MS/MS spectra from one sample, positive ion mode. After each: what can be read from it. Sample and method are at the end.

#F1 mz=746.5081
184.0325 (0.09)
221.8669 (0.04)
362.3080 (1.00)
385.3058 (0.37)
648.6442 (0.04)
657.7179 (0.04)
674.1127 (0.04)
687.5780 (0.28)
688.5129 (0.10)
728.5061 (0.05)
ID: Best ion formula, uncertain: C43H73NO7P+. A better scan would help confirm this. Estimated probability 0.88. Elutes at 3045 s.

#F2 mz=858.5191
207.9617 (0.15) = C2H4NNaO7P+
500.3290 (0.03)
651.5330 (0.33)
673.5785 (1.00) = C43H77O5+ (loss of C3HNNaO5P)
691.5214 (0.05)
760.6134 (0.10)
771.5270 (0.46) = C44H77NaO7P+ (loss of C2HNO3)
841.0535 (0.04)
ID: Ion C46H78NNaO10P+, likely [M+Na]+ of C46H78NO10P; structure open. A better scan would help confirm this. Estimated probability 0.91. Elutes at 3046 s.

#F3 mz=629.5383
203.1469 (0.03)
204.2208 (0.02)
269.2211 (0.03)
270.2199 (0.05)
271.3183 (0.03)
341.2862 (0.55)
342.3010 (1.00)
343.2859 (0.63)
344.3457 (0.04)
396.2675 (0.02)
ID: Best ion formula, uncertain: C41H71O4+. What was isolated is the M+2 isotope of that ion. Elutes at 3000 s.

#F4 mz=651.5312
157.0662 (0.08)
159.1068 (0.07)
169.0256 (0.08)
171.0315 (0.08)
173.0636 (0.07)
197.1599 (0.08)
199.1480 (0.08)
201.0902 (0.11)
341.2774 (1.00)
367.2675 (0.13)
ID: Ion formula C43H71O4+; adduct and structure open. A better scan would help confirm this. Some main peaks are unassigned, so the spectrum may be mixed. Elutes at 3067 s.

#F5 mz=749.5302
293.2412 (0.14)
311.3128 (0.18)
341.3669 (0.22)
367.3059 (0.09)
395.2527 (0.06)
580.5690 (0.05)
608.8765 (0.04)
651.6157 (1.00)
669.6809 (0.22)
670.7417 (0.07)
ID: Best ion formula, uncertain: C40H78O10P+. A better scan would help confirm this. Some main peaks are unassigned, so the spectrum may be mixed. Elutes at 2911 s.

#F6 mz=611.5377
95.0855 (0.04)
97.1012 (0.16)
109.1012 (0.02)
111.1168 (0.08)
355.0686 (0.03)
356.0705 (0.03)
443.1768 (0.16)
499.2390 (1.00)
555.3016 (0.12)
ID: Fragments with one fitting formula: 111.1168 C8H15+, 97.1012 C7H13+. Elutes at 2881 s.

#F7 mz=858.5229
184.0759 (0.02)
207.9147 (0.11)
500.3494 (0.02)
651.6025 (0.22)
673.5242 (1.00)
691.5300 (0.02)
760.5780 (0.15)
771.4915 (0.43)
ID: Best ion formula, uncertain: C46H78NNaO10P+. Elutes at 2910 s.

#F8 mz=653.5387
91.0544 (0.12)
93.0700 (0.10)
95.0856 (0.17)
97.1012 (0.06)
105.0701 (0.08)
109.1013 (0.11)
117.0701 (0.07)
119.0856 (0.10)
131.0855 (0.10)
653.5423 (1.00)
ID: Best ion formula, uncertain: C43H71O4+. What was isolated is the M+2 isotope of that ion. Estimated probability 0.50. Elutes at 2907 s.

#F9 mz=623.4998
145.0706 (0.09)
159.0964 (0.09)
169.0520 (0.10)
171.0682 (0.10)
183.0901 (0.10)
185.0817 (0.10) = C9H13O4+
201.1250 (0.11)
239.1866 (0.21)
313.2164 (1.00) = C21H29O2+
367.2629 (0.14) = C25H35O2+
ID: Ion C41H67O4+, likely [M+H-H2O]+ of C41H68O5; structure open. A better scan would help confirm this. Estimated probability 0.90. Elutes at 3101 s.

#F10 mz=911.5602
91.0544 (0.30) = C7H7+
93.0699 (0.26) = C7H9+
95.0856 (0.28) = C7H11+
105.0700 (0.29) = C8H9+
131.0856 (0.30) = C10H11+
341.3046 (0.25) = C21H41O3+
367.2635 (0.27) = C25H35O2+
652.5381 (0.24)
713.4044 (0.62) = C37H62O11P+ (loss of C12H22O2)
727.5661 (1.00) = C42H80O7P+ (loss of C7H4O6)
ID: Probably PI 40:6, C49H83O13P, as [M+H]+. Estimated probability 0.88. Elutes at 2884 s.

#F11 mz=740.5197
264.2078 (0.17)
292.3469 (0.06)
386.3578 (0.08)
558.6237 (0.12)
559.5435 (1.00) = C38H71O2+ (loss of C3H4NO6P)
560.6182 (0.09)
565.2759 (0.07)
670.5887 (0.13)
712.6904 (0.08)
721.1781 (0.09)
ID: Best ion formula, uncertain: C41H75NO8P+. Elutes at 3142 s.

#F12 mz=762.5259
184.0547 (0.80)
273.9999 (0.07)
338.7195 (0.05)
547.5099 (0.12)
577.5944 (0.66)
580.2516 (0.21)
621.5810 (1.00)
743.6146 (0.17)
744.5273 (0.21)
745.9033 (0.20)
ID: Ion formula C40H77NO10P+; adduct and structure open. A better scan would help confirm this. Some main peaks are unassigned, so the spectrum may be mixed. Elutes at 2972 s.

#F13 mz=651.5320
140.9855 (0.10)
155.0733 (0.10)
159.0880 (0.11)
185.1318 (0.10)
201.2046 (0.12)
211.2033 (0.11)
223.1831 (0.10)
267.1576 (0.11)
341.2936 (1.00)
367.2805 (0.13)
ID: Ion formula C43H71O4+; adduct and structure open. A better scan would help confirm this. Some main peaks are unassigned, so the spectrum may be mixed. Elutes at 3007 s.

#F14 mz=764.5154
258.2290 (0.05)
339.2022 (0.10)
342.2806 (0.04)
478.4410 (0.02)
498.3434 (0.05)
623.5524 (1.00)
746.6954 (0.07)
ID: Probably PE 38:6, C43H74NO8P, as [M+H]+. A better scan would help confirm this. Estimated probability 0.88. Elutes at 3032 s.

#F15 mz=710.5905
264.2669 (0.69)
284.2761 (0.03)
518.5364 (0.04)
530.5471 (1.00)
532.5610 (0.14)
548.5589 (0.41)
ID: Best ion formula, uncertain: C42H80NO7+. A better scan would help confirm this. Elutes at 2859 s.

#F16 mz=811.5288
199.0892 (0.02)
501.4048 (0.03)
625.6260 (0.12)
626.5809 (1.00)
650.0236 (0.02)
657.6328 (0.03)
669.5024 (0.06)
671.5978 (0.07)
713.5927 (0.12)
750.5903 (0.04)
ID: Probably PS 38:5, C44H76NO10P, as [M+H]+. What was isolated is the M+1 isotope of that ion. Estimated probability 0.86. Elutes at 2853 s.

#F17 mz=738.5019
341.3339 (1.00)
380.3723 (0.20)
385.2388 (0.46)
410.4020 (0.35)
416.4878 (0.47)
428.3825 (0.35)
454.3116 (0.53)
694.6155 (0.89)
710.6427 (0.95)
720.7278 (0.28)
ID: Ion formula C41H73NO8P+; adduct and structure open. A better scan would help confirm this. Elutes at 2998 s.

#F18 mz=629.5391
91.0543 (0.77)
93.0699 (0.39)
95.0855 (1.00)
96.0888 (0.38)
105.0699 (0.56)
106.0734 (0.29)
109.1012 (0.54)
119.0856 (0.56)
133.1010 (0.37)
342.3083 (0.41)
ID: Best ion formula, uncertain: C41H71O4+. Elutes at 2939 s.

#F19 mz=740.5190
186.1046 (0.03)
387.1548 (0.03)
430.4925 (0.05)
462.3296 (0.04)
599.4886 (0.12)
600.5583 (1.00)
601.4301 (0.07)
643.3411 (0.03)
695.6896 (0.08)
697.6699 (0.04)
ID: Ion formula C41H75NO8P+; adduct and structure open. A better scan would help confirm this. Elutes at 3046 s.

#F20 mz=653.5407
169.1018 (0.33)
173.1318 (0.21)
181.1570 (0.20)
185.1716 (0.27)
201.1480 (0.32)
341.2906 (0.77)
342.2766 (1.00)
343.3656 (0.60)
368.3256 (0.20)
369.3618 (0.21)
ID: Best ion formula, uncertain: C43H71O4+. What was isolated is the M+2 isotope of that ion. Elutes at 3043 s.

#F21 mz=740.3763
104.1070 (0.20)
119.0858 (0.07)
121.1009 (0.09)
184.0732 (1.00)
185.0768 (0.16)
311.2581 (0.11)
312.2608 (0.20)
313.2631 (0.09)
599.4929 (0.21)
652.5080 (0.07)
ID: Fragments with one fitting formula: 121.1009 C9H13+, 119.0858 C9H11+, 104.1070 C5H14NO+. Possible markers: 104.1070 (choline). Elutes at 2930 s.

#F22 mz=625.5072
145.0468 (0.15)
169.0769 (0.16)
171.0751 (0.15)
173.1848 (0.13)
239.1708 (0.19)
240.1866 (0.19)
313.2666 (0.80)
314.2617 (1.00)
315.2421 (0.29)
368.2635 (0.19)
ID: Best ion formula, uncertain: C41H67O4+. What was isolated is the M+2 isotope of that ion. Elutes at 3114 s.

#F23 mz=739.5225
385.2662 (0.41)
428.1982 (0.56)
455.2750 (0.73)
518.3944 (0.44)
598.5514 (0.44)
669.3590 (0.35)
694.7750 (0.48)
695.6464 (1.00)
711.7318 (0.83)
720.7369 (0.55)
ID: Best ion formula, uncertain: C42H76O8P+. This ion alone may not settle the call. Elutes at 2993 s.

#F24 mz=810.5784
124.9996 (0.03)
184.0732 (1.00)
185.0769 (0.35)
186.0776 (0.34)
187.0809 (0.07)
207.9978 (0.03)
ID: A weak lead: PE 40:6, C45H78NO8P, [M+NH4]+. What was isolated is the M+1 isotope of that ion. Estimated probability 0.63. Elutes at 3018 s.

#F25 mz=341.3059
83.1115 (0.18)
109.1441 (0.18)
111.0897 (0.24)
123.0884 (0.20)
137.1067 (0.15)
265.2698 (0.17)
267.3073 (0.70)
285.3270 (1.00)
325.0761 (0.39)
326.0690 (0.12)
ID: Mass differences fit C2H2O3 to 267.3073. Fragments with one fitting formula: 137.1067 C8H13N2+. Elutes at 2980 s.

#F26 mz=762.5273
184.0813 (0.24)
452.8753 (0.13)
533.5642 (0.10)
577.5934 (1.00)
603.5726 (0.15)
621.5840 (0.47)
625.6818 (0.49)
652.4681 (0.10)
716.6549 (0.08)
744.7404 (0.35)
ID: Best ion formula, uncertain: C40H77NO10P+. A better scan would help confirm this. Some main peaks are unassigned, so the spectrum may be mixed. Elutes at 3039 s.

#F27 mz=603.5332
135.1333 (0.09)
151.1482 (0.12) = C11H19+
153.0891 (0.07)
245.2352 (0.08)
263.2919 (0.30)
265.2163 (1.00) = C17H29O2+
269.3015 (0.11)
319.3090 (0.12)
361.3117 (0.12) = C24H41O2+
547.6871 (0.11)
ID: Best ion formula, uncertain: C39H71O4+. Estimated probability 0.63. Elutes at 3014 s.

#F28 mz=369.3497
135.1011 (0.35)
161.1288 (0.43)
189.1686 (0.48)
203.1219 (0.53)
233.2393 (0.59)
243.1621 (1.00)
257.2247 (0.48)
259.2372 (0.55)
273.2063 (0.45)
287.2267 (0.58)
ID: Ion formula C27H45+; adduct and structure open. A better scan would help confirm this. Some main peaks are unassigned, so the spectrum may be mixed. Elutes at 3034 s.

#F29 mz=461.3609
149.0232 (1.00) = C8H5O3+
208.0698 (0.08)
320.3300 (0.03)
378.2738 (0.13)
444.3212 (0.10)
ID: Ion C29H49O4+, likely [M+H]+ of C29H48O4; structure open. Likely class: Benzene and substituted derivatives. Estimated probability 0.95. Elutes at 2874 s.
Chance of each structure for C29H48O4 [M+H]+: 1-O-decyl 2-O-undecyl benzene-1,2-dicarboxylate, CCCCCCCCCCCOC(=O)c1ccccc1C(=O)OCCCCCCCCCC, p=0.16; CCCCCCCCCCCCCCOC(=O)c1ccccc1C(=O)OC(C(C)C)C(C)C, p=0.11; 2-O-heptan-2-yl 1-O-tetradecyl benzene-1,2-dicarboxylate, CCCCCCCCCCCCCCOC(=O)c1ccccc1C(=O)OC(C)CCCCC, p=0.09; CCCCCCCCCCCCCCOC(=O)c1ccccc1C(=O)OC(C)CCC(C)C, p=0.05; 1-O-octyl 2-O-tridecyl benzene-1,2-dicarboxylate, CCCCCCCCCCCCCOC(=O)c1ccccc1C(=O)OCCCCCCCC, p=0.04; none of these, p=0.55

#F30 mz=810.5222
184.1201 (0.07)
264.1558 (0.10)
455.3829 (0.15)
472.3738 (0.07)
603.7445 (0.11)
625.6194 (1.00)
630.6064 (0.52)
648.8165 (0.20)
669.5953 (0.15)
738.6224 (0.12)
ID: Best ion formula, uncertain: C42H78NNaO10P+. Some main peaks are unassigned, so the spectrum may be mixed. Elutes at 2855 s.

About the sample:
Organism: Mus musculus
MS platform: LTQ Orbitrap Velos
This injection: extract: MPLEx chloroform/methanol, lipid phase; material: brain cortex; treatment: West Nile virus E218A mutant; method: LC-MS/MS lipidomics, positive mode, C18 150 mm; time: 2 days; strain: C57BL/6J
Project: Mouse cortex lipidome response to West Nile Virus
Keywords: omics, lipidomics, WNV
